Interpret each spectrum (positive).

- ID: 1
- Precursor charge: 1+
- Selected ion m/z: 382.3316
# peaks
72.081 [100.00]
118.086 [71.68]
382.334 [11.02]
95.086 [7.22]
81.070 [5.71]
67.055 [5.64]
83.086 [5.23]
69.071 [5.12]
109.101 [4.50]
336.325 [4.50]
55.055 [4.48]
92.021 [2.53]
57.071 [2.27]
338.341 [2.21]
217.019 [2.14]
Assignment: Tentatively the lipid FA 18:1 amide of valine (C23H43NO3, [M+H]+). It comes off at 5.8 min.
Assigned peaks: 55.055 = C4H7+; 67.055 = C5H7+; 69.071 = C5H9+; 72.081 = C4H10N+; 81.070 = C6H9+; 83.086 = C6H11+; 95.086 = C7H11+; 109.101 = C8H13+; 118.086 = C5H12NO2+; 382.334 = precursor

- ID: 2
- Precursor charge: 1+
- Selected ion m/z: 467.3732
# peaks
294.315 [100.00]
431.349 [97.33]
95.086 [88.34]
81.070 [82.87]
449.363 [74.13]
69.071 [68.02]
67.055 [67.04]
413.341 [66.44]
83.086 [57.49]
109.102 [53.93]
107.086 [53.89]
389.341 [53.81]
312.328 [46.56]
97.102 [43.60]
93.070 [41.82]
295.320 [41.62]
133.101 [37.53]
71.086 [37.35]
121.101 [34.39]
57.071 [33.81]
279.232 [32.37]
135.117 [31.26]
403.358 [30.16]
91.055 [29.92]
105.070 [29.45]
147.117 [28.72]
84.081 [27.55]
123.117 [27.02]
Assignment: Neutral losses: CH2O2 + H2O to 403.358. Small ions: 147.117 C11H15+, 135.117 C10H15+, 133.101 C10H13+, 123.117 C9H15+, 121.101 C9H13+, 109.102 C8H13+, 107.086 C8H11+, 105.070 C8H9+, 97.102 C7H13+, 95.086 C7H11+, 93.070 C7H9+, 91.055 C7H7+, 84.081 C5H10N+, 83.086 C6H11+, 81.070 C6H9+, 71.086 C5H11+, 67.055 C5H7+. Commonly read as 91.055 (benzyl or tropylium), 84.081 (lysine or pipecolate immonium), though other structures fit. It comes off at 5.8 min.

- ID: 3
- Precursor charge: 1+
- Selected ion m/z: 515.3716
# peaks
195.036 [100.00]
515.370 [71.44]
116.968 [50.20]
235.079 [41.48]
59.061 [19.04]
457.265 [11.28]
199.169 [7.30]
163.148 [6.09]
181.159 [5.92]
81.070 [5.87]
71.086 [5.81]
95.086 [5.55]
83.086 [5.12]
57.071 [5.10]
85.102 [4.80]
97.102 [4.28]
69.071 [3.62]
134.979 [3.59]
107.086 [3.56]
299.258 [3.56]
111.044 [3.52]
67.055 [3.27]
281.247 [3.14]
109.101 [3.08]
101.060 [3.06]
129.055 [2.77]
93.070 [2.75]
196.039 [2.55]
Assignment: Small ions: 95.086 C7H11+, 83.086 C6H11+, 81.070 C6H9+, 71.086 C5H11+. It comes off at 5.8 min.

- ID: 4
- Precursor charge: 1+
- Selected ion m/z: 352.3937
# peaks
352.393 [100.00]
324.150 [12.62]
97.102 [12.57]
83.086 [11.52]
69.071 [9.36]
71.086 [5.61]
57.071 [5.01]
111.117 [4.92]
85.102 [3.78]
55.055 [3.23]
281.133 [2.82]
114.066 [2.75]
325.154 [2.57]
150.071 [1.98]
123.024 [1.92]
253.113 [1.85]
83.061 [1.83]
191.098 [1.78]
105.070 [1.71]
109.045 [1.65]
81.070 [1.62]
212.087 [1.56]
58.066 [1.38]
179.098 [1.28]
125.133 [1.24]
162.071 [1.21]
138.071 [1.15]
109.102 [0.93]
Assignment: Tentative composition C24H50N+. It comes off at 5.8 min.
Assigned peaks: 55.055 = C4H7+; 57.071 = C4H9+; 58.066 = C3H8N+; 69.071 = C5H9+; 71.086 = C5H11+; 81.070 = C6H9+; 83.086 = C6H11+; 85.102 = C6H13+; 97.102 = C7H13+; 109.102 = C8H13+; 111.117 = C8H15+; 125.133 = C9H17+; 352.393 = precursor
Ranked candidates for C24H49N [M+H]+: CCCCCCCCCCCCCCC=CCCCCCCCCN (in silico), p=11%; none of these, p=89%

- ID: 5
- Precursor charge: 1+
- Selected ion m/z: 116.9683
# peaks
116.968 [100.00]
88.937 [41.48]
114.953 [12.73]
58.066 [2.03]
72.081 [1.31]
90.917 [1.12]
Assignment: Likely inorganic or metal-containing ion. It comes off at 5.8 min.

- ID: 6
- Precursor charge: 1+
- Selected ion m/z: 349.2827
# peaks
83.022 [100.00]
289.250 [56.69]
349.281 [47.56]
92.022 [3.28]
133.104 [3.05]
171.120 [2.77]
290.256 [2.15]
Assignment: Tentative composition C19H38N2NaO2+. It comes off at 5.8 min.

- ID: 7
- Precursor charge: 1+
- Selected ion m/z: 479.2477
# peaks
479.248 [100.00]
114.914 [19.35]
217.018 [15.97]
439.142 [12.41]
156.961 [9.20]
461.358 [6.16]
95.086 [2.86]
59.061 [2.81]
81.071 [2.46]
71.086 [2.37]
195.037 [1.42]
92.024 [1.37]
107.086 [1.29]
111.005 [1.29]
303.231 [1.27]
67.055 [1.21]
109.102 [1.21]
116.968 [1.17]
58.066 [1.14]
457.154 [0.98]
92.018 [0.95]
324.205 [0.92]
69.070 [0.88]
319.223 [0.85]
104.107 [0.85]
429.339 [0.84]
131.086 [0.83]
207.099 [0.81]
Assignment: Small ions: 109.102 C8H13+, 107.086 C8H11+, 95.086 C7H11+, 81.071 C6H9+, 71.086 C5H11+. It comes off at 5.7 min.

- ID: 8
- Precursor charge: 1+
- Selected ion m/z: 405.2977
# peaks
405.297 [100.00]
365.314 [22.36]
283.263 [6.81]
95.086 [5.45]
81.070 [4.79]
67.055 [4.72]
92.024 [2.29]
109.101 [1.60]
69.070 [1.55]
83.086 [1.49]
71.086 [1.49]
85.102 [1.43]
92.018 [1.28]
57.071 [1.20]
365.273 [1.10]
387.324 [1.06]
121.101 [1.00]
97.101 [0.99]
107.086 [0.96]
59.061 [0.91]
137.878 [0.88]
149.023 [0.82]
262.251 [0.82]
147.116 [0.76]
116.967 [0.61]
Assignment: Small ions: 109.101 C8H13+, 95.086 C7H11+, 85.102 C6H13+, 83.086 C6H11+, 81.070 C6H9+, 71.086 C5H11+, 69.070 C5H9+, 57.071 C4H9+. It comes off at 5.8 min.

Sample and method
Organism or sample type: Homo sapiens
MS platform: Q-Exactive MS
Study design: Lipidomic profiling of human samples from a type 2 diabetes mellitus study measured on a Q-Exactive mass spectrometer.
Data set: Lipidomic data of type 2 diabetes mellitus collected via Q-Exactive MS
Tags: metabolomics
